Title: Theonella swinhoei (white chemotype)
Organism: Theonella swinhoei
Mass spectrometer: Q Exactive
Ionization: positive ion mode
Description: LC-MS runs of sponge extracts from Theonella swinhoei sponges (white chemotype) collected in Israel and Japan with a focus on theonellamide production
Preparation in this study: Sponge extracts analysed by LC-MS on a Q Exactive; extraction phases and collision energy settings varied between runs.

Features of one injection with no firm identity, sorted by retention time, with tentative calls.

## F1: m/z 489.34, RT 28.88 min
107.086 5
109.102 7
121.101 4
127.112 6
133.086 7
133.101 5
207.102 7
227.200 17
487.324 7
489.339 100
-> Fragments with one fitting formula: 121.101 C9H13+, 109.102 C8H13+, 107.086 C8H11+.

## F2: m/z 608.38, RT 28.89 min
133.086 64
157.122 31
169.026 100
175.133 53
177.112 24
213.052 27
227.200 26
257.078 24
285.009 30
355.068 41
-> No annotation.

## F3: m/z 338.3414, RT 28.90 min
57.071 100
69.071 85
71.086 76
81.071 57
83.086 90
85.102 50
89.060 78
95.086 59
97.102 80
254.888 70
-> Fragments with one fitting formula: 97.102 C7H13+, 95.086 C7H11+, 89.060 C4H9O2+, 85.102 C6H13+, 83.086 C6H11+, 81.071 C6H9+, 71.086 C5H11+, 69.071 C5H9+, 57.071 C4H9+. Often a marker: 89.060 (polyethylene glycol unit); isomers are possible.

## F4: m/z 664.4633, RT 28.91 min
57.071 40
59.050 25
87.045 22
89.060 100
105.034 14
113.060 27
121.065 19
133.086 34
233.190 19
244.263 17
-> Fragments with one fitting formula: 121.065 C8H9O+, 113.060 C6H9O2+, 89.060 C4H9O2+, 87.045 C4H7O2+, 59.050 C3H7O+, 57.071 C4H9+. Often a marker: 89.060 (polyethylene glycol unit); isomers are possible.

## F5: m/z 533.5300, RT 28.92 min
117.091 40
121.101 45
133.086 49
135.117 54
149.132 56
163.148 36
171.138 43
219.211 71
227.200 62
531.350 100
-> Fragments with one fitting formula: 149.132 C11H17+, 135.117 C10H15+, 121.101 C9H13+, 117.091 C6H13O2+.

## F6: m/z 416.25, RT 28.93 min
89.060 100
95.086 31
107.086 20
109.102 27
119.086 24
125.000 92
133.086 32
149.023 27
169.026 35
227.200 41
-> Fragments with one fitting formula: 119.086 C9H11+, 109.102 C8H13+, 107.086 C8H11+, 95.086 C7H11+, 89.060 C4H9O2+. Often a marker: 89.060 (polyethylene glycol unit); isomers are possible.

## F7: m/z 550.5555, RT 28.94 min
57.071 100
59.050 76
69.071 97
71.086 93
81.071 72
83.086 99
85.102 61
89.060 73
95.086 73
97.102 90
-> Fragments with one fitting formula: 97.102 C7H13+, 95.086 C7H11+, 89.060 C4H9O2+, 85.102 C6H13+, 83.086 C6H11+, 81.071 C6H9+, 71.086 C5H11+, 69.071 C5H9+, 59.050 C3H7O+, 57.071 C4H9+. Often a marker: 89.060 (polyethylene glycol unit); isomers are possible.

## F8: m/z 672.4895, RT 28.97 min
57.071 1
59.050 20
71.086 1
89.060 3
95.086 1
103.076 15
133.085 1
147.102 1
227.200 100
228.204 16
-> Fragments with one fitting formula: 103.076 C5H11O2+, 59.050 C3H7O+.

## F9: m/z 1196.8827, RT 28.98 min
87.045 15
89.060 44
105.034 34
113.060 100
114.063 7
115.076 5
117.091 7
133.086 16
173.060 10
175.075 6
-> Fragments with one fitting formula: 117.091 C6H13O2+, 113.060 C6H9O2+, 89.060 C4H9O2+, 87.045 C4H7O2+. Often a marker: 89.060 (polyethylene glycol unit); isomers are possible.

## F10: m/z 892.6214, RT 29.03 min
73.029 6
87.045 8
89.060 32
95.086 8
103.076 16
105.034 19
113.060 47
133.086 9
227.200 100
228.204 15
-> Fragments with one fitting formula: 113.060 C6H9O2+, 103.076 C5H11O2+, 95.086 C7H11+, 89.060 C4H9O2+, 87.045 C4H7O2+, 73.029 C3H5O2+. Often a marker: 89.060 (polyethylene glycol unit); isomers are possible.

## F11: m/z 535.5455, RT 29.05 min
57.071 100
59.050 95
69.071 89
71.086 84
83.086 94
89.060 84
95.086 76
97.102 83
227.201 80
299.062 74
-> Fragments with one fitting formula: 97.102 C7H13+, 95.086 C7H11+, 89.060 C4H9O2+, 83.086 C6H11+, 71.086 C5H11+, 69.071 C5H9+, 59.050 C3H7O+, 57.071 C4H9+. Often a marker: 89.060 (polyethylene glycol unit); isomers are possible.

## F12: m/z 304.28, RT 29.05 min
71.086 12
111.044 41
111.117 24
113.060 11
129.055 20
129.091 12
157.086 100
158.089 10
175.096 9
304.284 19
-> Fragments with one fitting formula: 71.086 C5H11+.

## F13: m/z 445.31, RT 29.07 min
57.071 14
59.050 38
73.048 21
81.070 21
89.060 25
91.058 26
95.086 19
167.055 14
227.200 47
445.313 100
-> Fragments with one fitting formula: 95.086 C7H11+, 89.060 C4H9O2+, 81.070 C6H9+, 59.050 C3H7O+, 57.071 C4H9+. Often a marker: 89.060 (polyethylene glycol unit); isomers are possible.

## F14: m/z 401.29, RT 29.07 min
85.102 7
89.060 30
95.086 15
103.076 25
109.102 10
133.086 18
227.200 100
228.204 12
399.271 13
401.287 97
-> Fragments with one fitting formula: 109.102 C8H13+, 103.076 C5H11O2+, 95.086 C7H11+, 89.060 C4H9O2+, 85.102 C6H13+. Often a marker: 89.060 (polyethylene glycol unit); isomers are possible.

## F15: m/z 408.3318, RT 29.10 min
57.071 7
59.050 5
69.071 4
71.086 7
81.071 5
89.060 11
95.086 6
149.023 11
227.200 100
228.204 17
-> Fragments with one fitting formula: 95.086 C7H11+, 89.060 C4H9O2+, 71.086 C5H11+, 57.071 C4H9+.

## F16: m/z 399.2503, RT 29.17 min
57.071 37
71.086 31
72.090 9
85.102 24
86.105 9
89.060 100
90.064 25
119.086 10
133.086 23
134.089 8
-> Fragments with one fitting formula: 119.086 C9H11+, 89.060 C4H9O2+, 85.102 C6H13+, 71.086 C5H11+, 57.071 C4H9+. Often a marker: 89.060 (polyethylene glycol unit); isomers are possible.

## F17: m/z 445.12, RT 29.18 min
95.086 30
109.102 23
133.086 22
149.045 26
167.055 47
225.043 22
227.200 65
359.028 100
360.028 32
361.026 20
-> Fragments with one fitting formula: 109.102 C8H13+, 95.086 C7H11+.

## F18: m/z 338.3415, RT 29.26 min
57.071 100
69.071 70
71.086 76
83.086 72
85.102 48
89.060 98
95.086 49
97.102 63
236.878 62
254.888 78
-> Fragments with one fitting formula: 97.102 C7H13+, 95.086 C7H11+, 89.060 C4H9O2+, 85.102 C6H13+, 83.086 C6H11+, 71.086 C5H11+, 69.071 C5H9+, 57.071 C4H9+. Often a marker: 89.060 (polyethylene glycol unit); isomers are possible.

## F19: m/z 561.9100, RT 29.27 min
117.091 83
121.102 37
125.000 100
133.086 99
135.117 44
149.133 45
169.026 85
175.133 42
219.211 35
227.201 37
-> Fragments with one fitting formula: 149.133 C11H17+, 135.117 C10H15+, 121.102 C9H13+, 117.091 C6H13O2+.

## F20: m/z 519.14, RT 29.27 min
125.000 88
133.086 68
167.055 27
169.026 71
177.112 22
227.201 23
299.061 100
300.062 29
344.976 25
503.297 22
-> Not annotated.

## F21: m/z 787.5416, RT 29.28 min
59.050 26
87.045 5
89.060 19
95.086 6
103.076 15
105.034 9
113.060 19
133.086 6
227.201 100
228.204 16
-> Fragments with one fitting formula: 113.060 C6H9O2+, 103.076 C5H11O2+, 95.086 C7H11+, 89.060 C4H9O2+, 87.045 C4H7O2+, 59.050 C3H7O+. Often a marker: 89.060 (polyethylene glycol unit); isomers are possible.

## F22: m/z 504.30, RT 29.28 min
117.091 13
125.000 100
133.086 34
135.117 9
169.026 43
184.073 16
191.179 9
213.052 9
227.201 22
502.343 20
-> Fragments with one fitting formula: 135.117 C10H15+.

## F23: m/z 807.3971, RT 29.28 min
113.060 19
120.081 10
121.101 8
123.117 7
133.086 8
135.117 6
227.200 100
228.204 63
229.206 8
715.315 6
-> Fragments with one fitting formula: 135.117 C10H15+, 123.117 C9H15+, 121.101 C9H13+, 120.081 C8H10N+, 113.060 C6H9O2+.

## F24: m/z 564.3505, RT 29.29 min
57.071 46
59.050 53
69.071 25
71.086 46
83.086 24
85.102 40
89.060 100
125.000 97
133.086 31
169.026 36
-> Fragments with one fitting formula: 89.060 C4H9O2+, 85.102 C6H13+, 83.086 C6H11+, 71.086 C5H11+, 69.071 C5H9+, 59.050 C3H7O+, 57.071 C4H9+. Often a marker: 89.060 (polyethylene glycol unit); isomers are possible.

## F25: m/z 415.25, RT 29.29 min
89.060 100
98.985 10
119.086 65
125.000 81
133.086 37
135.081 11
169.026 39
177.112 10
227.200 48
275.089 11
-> Fragments with one fitting formula: 119.086 C9H11+, 89.060 C4H9O2+. Often a marker: 89.060 (polyethylene glycol unit); isomers are possible.

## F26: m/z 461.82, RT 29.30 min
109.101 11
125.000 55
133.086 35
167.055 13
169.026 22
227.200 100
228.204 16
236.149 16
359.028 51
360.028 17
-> Fragments with one fitting formula: 109.101 C8H13+.

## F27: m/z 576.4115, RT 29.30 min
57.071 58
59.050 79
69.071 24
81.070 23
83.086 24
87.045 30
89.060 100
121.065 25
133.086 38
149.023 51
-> Fragments with one fitting formula: 89.060 C4H9O2+, 87.045 C4H7O2+, 83.086 C6H11+, 81.070 C6H9+, 69.071 C5H9+, 59.050 C3H7O+, 57.071 C4H9+. Often a marker: 89.060 (polyethylene glycol unit); isomers are possible.

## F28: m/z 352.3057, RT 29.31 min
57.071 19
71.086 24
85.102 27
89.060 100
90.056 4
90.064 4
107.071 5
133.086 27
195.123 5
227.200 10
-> Fragments with one fitting formula: 89.060 C4H9O2+, 85.102 C6H13+, 71.086 C5H11+, 57.071 C4H9+. Often a marker: 89.060 (polyethylene glycol unit); isomers are possible.

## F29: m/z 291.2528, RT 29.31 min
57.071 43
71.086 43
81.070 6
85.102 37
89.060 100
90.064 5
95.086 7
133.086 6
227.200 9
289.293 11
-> Fragments with one fitting formula: 89.060 C4H9O2+, 85.102 C6H13+, 81.070 C6H9+, 71.086 C5H11+, 57.071 C4H9+. Often a marker: 89.060 (polyethylene glycol unit); isomers are possible.

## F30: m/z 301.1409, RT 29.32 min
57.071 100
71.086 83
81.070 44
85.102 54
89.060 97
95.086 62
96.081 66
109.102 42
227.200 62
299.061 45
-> Fragments with one fitting formula: 109.102 C8H13+, 96.081 C6H10N+, 95.086 C7H11+, 89.060 C4H9O2+, 85.102 C6H13+, 81.070 C6H9+, 71.086 C5H11+, 57.071 C4H9+. Often a marker: 89.060 (polyethylene glycol unit); isomers are possible.
